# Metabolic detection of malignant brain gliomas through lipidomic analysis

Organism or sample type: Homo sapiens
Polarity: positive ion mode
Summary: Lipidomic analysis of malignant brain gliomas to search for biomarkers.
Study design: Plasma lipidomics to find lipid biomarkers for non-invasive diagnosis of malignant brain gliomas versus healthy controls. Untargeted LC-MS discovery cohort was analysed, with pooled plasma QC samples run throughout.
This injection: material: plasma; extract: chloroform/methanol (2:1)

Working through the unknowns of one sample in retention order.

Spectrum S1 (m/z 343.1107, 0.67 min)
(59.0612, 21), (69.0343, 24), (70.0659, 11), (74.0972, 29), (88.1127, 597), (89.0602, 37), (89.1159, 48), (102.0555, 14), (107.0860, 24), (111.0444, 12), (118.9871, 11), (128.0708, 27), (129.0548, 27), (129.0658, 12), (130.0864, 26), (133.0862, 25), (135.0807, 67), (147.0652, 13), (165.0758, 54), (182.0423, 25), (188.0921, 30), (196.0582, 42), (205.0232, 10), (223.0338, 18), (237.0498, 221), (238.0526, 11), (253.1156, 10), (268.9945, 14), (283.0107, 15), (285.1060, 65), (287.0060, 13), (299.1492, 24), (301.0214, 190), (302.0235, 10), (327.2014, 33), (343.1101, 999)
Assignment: By mass alone: 89.0602 C4H9O2+, 88.1127 C5H14N+. No confident formula. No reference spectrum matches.

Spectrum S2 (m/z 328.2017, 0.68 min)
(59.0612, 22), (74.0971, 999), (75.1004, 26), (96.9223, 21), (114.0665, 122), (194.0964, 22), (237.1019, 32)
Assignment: Ranked ion formulas (unconfirmed): C19H26N3O2+ (77% of fragment height). The first would be C19H25N3O2 as [M+H]+. Assuming C19H26N3O2+: fragment formulas: 114.0665 C4H8N3O+, 74.0971 C4H12N+. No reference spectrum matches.

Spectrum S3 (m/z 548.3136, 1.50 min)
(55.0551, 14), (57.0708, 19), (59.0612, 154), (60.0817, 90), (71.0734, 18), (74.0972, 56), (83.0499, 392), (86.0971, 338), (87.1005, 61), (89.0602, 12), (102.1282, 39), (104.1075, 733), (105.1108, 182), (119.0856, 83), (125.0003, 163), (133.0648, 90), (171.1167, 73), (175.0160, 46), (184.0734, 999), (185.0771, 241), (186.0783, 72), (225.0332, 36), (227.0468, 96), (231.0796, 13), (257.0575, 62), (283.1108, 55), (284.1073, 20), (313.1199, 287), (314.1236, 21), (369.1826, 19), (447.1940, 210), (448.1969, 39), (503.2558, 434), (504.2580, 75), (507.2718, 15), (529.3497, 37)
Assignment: By mass alone: 119.0856 C9H11+, 104.1075 C5H14NO+, 86.0971 C5H12N+, 83.0499 C5H7O+, 74.0972 C4H12N+, 60.0817 C3H10N+, 59.0612 C2H7N2+. No confident formula. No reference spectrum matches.
